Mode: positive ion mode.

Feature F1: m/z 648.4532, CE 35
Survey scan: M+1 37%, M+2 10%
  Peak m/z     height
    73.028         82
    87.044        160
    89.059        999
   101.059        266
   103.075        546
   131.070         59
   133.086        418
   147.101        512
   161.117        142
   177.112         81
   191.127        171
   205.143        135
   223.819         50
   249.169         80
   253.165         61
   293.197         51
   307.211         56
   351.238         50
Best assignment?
C30H66NO13+; most likely C30H62O13 as [M+NH4]+. No structure assigned. It comes off at 8.0 min.
Assigned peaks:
- 307.211: C15H31O6+
- 249.169: C12H25O5+
- 205.143: C10H21O4+
- 191.127: C9H19O4+
- 177.112: C8H17O4+
- 161.117: C8H17O3+
- 147.101: C7H15O3+
- 133.086: C6H13O3+
- 131.070: C6H11O3+
- 103.075: C5H11O2+
- 101.059: C5H9O2+
- 89.059: C4H9O2+
- 87.044: C4H7O2+
- 73.028: C3H5O2+

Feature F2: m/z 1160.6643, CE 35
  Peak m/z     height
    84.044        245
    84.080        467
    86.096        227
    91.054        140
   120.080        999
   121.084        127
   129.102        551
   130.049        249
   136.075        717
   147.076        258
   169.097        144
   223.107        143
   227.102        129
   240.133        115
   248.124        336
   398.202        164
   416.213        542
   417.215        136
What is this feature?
Small ions: 169.097 C8H13N2O2+, 147.076 C5H11N2O3+, 136.075 C8H10NO+, 130.049 C5H8NO3+, 129.102 C6H13N2O+, 120.080 C8H10N+, 91.054 C7H7+, 86.096 C5H12N+, 84.080 C5H10N+, 84.044 C4H6NO+. No confident formula. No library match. The spectrum may be mixed. It comes off at 8.1 min.

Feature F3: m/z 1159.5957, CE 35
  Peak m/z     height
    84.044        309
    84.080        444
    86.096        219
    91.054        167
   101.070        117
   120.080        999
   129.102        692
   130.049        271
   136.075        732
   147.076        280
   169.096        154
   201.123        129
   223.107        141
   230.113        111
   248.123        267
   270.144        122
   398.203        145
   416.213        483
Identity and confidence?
Small ions: 169.096 C8H13N2O2+, 147.076 C5H11N2O3+, 136.075 C8H10NO+, 130.049 C5H8NO3+, 129.102 C6H13N2O+, 120.080 C8H10N+, 101.070 C4H9N2O+, 91.054 C7H7+, 86.096 C5H12N+, 84.080 C5H10N+, 84.044 C4H6NO+. No confident formula. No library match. The spectrum may be mixed. It comes off at 8.1 min.

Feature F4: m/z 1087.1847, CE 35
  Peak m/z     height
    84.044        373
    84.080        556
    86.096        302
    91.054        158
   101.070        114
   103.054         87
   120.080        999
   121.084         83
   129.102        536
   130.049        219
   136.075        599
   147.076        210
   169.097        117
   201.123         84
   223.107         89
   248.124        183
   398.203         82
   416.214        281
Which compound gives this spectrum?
Small ions: 169.097 C8H13N2O2+, 147.076 C5H11N2O3+, 136.075 C8H10NO+, 130.049 C5H8NO3+, 129.102 C6H13N2O+, 120.080 C8H10N+, 103.054 C8H7+, 101.070 C4H9N2O+, 91.054 C7H7+, 86.096 C5H12N+, 84.080 C5H10N+, 84.044 C4H6NO+. No confident formula. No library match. The spectrum may be mixed. It comes off at 8.1 min.

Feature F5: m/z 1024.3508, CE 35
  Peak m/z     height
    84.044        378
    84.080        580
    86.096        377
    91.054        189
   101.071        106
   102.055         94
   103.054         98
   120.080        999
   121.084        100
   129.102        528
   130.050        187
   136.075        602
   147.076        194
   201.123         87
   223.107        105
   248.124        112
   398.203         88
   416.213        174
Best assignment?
Small ions: 147.076 C5H11N2O3+, 136.075 C8H10NO+, 130.050 C5H8NO3+, 129.102 C6H13N2O+, 120.080 C8H10N+, 103.054 C8H7+, 102.055 C4H8NO2+, 101.071 C4H9N2O+, 91.054 C7H7+, 86.096 C5H12N+, 84.080 C5H10N+, 84.044 C4H6NO+. No confident formula. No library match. The spectrum may be mixed. It comes off at 8.1 min.

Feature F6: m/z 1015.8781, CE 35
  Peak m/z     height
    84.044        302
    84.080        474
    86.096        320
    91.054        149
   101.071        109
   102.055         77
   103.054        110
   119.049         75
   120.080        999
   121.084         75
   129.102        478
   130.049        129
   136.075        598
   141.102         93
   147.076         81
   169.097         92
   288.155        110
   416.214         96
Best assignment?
Small ions: 169.097 C8H13N2O2+, 147.076 C5H11N2O3+, 141.102 C7H13N2O+, 136.075 C8H10NO+, 130.049 C5H8NO3+, 129.102 C6H13N2O+, 120.080 C8H10N+, 103.054 C8H7+, 102.055 C4H8NO2+, 101.071 C4H9N2O+, 91.054 C7H7+, 86.096 C5H12N+, 84.080 C5H10N+, 84.044 C4H6NO+. No confident formula. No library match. The spectrum may be mixed. It comes off at 8.1 min.

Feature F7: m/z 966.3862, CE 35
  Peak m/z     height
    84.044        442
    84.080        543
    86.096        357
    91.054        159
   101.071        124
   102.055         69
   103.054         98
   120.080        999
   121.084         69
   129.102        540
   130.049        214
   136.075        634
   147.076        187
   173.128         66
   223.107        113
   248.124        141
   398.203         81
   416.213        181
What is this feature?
Small ions: 173.128 C8H17N2O2+, 147.076 C5H11N2O3+, 136.075 C8H10NO+, 130.049 C5H8NO3+, 129.102 C6H13N2O+, 120.080 C8H10N+, 103.054 C8H7+, 102.055 C4H8NO2+, 101.071 C4H9N2O+, 91.054 C7H7+, 86.096 C5H12N+, 84.080 C5H10N+, 84.044 C4H6NO+. No confident formula. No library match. The spectrum may be mixed. It comes off at 8.1 min.

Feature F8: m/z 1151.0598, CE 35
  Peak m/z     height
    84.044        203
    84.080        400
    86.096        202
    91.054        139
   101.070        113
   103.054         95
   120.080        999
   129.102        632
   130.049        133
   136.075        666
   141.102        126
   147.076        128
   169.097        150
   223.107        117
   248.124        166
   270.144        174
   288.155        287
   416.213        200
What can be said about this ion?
Small ions: 169.097 C8H13N2O2+, 147.076 C5H11N2O3+, 141.102 C7H13N2O+, 136.075 C8H10NO+, 130.049 C5H8NO3+, 129.102 C6H13N2O+, 120.080 C8H10N+, 103.054 C8H7+, 101.070 C4H9N2O+, 91.054 C7H7+, 86.096 C5H12N+, 84.080 C5H10N+, 84.044 C4H6NO+. No confident formula. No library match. The spectrum may be mixed. It comes off at 8.1 min.

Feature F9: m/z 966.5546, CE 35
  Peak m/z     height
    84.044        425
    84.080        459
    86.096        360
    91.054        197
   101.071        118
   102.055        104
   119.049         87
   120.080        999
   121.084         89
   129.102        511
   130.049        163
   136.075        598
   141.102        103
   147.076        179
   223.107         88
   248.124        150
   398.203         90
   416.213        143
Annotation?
Small ions: 147.076 C5H11N2O3+, 141.102 C7H13N2O+, 136.075 C8H10NO+, 130.049 C5H8NO3+, 129.102 C6H13N2O+, 120.080 C8H10N+, 102.055 C4H8NO2+, 101.071 C4H9N2O+, 91.054 C7H7+, 86.096 C5H12N+, 84.080 C5H10N+, 84.044 C4H6NO+. No confident formula. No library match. The spectrum may be mixed. It comes off at 8.1 min.

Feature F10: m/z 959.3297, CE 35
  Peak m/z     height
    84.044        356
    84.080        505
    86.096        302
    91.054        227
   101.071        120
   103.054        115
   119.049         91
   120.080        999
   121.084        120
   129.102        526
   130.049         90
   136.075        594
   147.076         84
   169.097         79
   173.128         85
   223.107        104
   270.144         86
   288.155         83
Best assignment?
Small ions: 173.128 C8H17N2O2+, 169.097 C8H13N2O2+, 147.076 C5H11N2O3+, 136.075 C8H10NO+, 130.049 C5H8NO3+, 129.102 C6H13N2O+, 120.080 C8H10N+, 103.054 C8H7+, 101.071 C4H9N2O+, 91.054 C7H7+, 86.096 C5H12N+, 84.080 C5H10N+, 84.044 C4H6NO+. No confident formula. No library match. It comes off at 8.1 min.

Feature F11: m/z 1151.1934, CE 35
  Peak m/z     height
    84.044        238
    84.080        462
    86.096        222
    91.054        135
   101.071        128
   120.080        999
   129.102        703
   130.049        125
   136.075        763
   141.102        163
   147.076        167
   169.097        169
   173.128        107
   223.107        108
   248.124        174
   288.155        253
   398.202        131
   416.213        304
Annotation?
Small ions: 173.128 C8H17N2O2+, 169.097 C8H13N2O2+, 147.076 C5H11N2O3+, 141.102 C7H13N2O+, 136.075 C8H10NO+, 130.049 C5H8NO3+, 129.102 C6H13N2O+, 120.080 C8H10N+, 101.071 C4H9N2O+, 91.054 C7H7+, 86.096 C5H12N+, 84.080 C5H10N+, 84.044 C4H6NO+. No confident formula. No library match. The spectrum may be mixed. It comes off at 8.1 min.

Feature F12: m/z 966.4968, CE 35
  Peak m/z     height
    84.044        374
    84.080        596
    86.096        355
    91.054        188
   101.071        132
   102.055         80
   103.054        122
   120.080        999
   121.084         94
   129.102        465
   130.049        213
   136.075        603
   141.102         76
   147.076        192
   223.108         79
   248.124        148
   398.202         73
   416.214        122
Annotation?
Small ions: 147.076 C5H11N2O3+, 141.102 C7H13N2O+, 136.075 C8H10NO+, 130.049 C5H8NO3+, 129.102 C6H13N2O+, 120.080 C8H10N+, 103.054 C8H7+, 102.055 C4H8NO2+, 101.071 C4H9N2O+, 91.054 C7H7+, 86.096 C5H12N+, 84.080 C5H10N+, 84.044 C4H6NO+. No confident formula. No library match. The spectrum may be mixed. It comes off at 8.1 min.

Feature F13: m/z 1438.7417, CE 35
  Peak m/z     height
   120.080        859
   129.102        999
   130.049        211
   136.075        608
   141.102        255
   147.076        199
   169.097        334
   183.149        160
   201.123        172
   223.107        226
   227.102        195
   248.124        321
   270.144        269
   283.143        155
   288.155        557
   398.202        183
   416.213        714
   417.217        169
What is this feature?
Small ions: 169.097 C8H13N2O2+, 147.076 C5H11N2O3+, 141.102 C7H13N2O+, 136.075 C8H10NO+, 130.049 C5H8NO3+, 129.102 C6H13N2O+, 120.080 C8H10N+. No confident formula. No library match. The spectrum may be mixed. It comes off at 8.1 min.

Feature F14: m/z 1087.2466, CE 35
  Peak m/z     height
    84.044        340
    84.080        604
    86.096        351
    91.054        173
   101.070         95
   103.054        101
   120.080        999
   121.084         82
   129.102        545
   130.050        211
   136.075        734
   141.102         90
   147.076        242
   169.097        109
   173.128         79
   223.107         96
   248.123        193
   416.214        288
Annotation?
Small ions: 173.128 C8H17N2O2+, 169.097 C8H13N2O2+, 147.076 C5H11N2O3+, 141.102 C7H13N2O+, 136.075 C8H10NO+, 130.050 C5H8NO3+, 129.102 C6H13N2O+, 120.080 C8H10N+, 103.054 C8H7+, 101.070 C4H9N2O+, 91.054 C7H7+, 86.096 C5H12N+, 84.080 C5H10N+, 84.044 C4H6NO+. No confident formula. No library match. The spectrum may be mixed. It comes off at 8.1 min.

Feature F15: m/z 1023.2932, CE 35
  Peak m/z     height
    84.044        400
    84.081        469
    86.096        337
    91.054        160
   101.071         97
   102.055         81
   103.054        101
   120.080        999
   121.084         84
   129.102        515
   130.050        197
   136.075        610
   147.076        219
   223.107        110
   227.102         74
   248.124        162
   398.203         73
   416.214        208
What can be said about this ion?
Small ions: 147.076 C5H11N2O3+, 136.075 C8H10NO+, 130.050 C5H8NO3+, 129.102 C6H13N2O+, 120.080 C8H10N+, 103.054 C8H7+, 102.055 C4H8NO2+, 101.071 C4H9N2O+, 91.054 C7H7+, 86.096 C5H12N+, 84.081 C5H10N+, 84.044 C4H6NO+. No confident formula. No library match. The spectrum may be mixed. It comes off at 8.1 min.

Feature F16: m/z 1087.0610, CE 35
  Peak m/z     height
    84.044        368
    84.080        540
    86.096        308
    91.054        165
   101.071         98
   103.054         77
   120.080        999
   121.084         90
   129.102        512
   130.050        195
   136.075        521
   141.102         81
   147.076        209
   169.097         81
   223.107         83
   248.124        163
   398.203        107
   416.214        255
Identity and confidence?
Small ions: 169.097 C8H13N2O2+, 147.076 C5H11N2O3+, 141.102 C7H13N2O+, 136.075 C8H10NO+, 130.050 C5H8NO3+, 129.102 C6H13N2O+, 120.080 C8H10N+, 103.054 C8H7+, 101.071 C4H9N2O+, 91.054 C7H7+, 86.096 C5H12N+, 84.080 C5H10N+, 84.044 C4H6NO+. No confident formula. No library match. The spectrum may be mixed. It comes off at 8.1 min.

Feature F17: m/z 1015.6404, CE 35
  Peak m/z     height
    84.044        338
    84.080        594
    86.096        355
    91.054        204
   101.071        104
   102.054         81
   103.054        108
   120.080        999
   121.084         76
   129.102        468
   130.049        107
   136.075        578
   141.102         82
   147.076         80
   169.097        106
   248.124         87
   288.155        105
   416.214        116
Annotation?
Small ions: 169.097 C8H13N2O2+, 147.076 C5H11N2O3+, 141.102 C7H13N2O+, 136.075 C8H10NO+, 130.049 C5H8NO3+, 129.102 C6H13N2O+, 120.080 C8H10N+, 103.054 C8H7+, 102.054 C4H8NO2+, 101.071 C4H9N2O+, 91.054 C7H7+, 86.096 C5H12N+, 84.080 C5H10N+, 84.044 C4H6NO+. No confident formula. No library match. The spectrum may be mixed. It comes off at 8.1 min.

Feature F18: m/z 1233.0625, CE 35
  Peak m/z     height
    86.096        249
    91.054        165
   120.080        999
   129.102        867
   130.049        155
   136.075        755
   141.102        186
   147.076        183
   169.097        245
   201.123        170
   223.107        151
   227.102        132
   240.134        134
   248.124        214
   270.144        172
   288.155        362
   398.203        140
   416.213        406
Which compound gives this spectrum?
Reads as multiply charged ion. This ion alone may not settle the call. The spectrum may be mixed. It comes off at 8.1 min.

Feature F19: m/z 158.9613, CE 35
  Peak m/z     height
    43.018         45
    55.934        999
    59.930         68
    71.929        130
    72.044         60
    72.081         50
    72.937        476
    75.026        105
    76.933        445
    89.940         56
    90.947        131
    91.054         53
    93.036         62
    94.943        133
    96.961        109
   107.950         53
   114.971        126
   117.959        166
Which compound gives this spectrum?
Reads as iron adduct ion (FeC3H5NO3+). It comes off at 8.1 min.

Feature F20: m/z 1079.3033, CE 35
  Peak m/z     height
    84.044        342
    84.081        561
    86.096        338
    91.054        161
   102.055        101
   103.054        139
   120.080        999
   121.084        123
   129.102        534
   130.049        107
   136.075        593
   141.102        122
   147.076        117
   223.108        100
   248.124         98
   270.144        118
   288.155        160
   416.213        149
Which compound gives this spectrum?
Small ions: 147.076 C5H11N2O3+, 141.102 C7H13N2O+, 136.075 C8H10NO+, 130.049 C5H8NO3+, 129.102 C6H13N2O+, 120.080 C8H10N+, 103.054 C8H7+, 102.055 C4H8NO2+, 91.054 C7H7+, 86.096 C5H12N+, 84.081 C5H10N+, 84.044 C4H6NO+. No confident formula. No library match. The spectrum may be mixed. It comes off at 8.1 min.

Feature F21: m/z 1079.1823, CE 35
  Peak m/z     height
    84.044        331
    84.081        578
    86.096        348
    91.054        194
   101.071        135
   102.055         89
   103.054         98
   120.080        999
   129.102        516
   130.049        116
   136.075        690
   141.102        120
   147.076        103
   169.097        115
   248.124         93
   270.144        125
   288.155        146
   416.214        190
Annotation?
Small ions: 169.097 C8H13N2O2+, 147.076 C5H11N2O3+, 141.102 C7H13N2O+, 136.075 C8H10NO+, 130.049 C5H8NO3+, 129.102 C6H13N2O+, 120.080 C8H10N+, 103.054 C8H7+, 102.055 C4H8NO2+, 101.071 C4H9N2O+, 91.054 C7H7+, 86.096 C5H12N+, 84.081 C5H10N+, 84.044 C4H6NO+. No confident formula. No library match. The spectrum may be mixed. It comes off at 8.2 min.

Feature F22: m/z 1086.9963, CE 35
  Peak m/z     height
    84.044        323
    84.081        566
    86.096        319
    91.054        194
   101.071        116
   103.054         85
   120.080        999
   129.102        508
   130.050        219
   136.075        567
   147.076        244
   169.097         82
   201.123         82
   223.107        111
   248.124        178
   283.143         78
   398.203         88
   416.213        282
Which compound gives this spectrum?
Small ions: 169.097 C8H13N2O2+, 147.076 C5H11N2O3+, 136.075 C8H10NO+, 130.050 C5H8NO3+, 129.102 C6H13N2O+, 120.080 C8H10N+, 103.054 C8H7+, 101.071 C4H9N2O+, 91.054 C7H7+, 86.096 C5H12N+, 84.081 C5H10N+, 84.044 C4H6NO+. No confident formula. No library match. The spectrum may be mixed. It comes off at 8.2 min.

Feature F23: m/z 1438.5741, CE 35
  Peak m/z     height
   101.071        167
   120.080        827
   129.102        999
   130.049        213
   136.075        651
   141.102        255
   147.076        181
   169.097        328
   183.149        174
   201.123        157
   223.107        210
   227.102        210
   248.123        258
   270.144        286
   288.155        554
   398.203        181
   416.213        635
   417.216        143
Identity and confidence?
Small ions: 169.097 C8H13N2O2+, 147.076 C5H11N2O3+, 141.102 C7H13N2O+, 136.075 C8H10NO+, 130.049 C5H8NO3+, 129.102 C6H13N2O+, 120.080 C8H10N+, 101.071 C4H9N2O+. No confident formula. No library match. The spectrum may be mixed. It comes off at 8.2 min.

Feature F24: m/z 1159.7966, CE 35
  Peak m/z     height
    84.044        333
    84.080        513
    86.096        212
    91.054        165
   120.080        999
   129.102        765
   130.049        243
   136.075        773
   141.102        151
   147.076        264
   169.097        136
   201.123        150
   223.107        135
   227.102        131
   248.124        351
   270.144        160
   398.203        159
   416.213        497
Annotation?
Small ions: 169.097 C8H13N2O2+, 147.076 C5H11N2O3+, 141.102 C7H13N2O+, 136.075 C8H10NO+, 130.049 C5H8NO3+, 129.102 C6H13N2O+, 120.080 C8H10N+, 91.054 C7H7+, 86.096 C5H12N+, 84.080 C5H10N+, 84.044 C4H6NO+. No confident formula. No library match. The spectrum may be mixed. It comes off at 8.2 min.

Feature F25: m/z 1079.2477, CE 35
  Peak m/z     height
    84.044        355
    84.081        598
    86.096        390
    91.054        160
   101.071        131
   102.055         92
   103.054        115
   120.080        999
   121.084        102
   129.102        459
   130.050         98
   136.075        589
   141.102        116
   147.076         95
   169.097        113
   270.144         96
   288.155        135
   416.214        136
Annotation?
Small ions: 169.097 C8H13N2O2+, 147.076 C5H11N2O3+, 141.102 C7H13N2O+, 136.075 C8H10NO+, 130.050 C5H8NO3+, 129.102 C6H13N2O+, 120.080 C8H10N+, 103.054 C8H7+, 102.055 C4H8NO2+, 101.071 C4H9N2O+, 91.054 C7H7+, 86.096 C5H12N+, 84.081 C5H10N+, 84.044 C4H6NO+. No confident formula. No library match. The spectrum may be mixed. It comes off at 8.2 min.

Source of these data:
Species: Homo sapiens
Acquired on: Thermo Orbitrap Fusion Lumos Tribrid
Method: reversed-phase positive
Time: day 28 after CAR T infusion
Material: bone marrow serum
Clinical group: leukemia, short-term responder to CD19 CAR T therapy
Treatment: CD19 CAR T cell therapy
This injection: outcome: Short term responders
Title: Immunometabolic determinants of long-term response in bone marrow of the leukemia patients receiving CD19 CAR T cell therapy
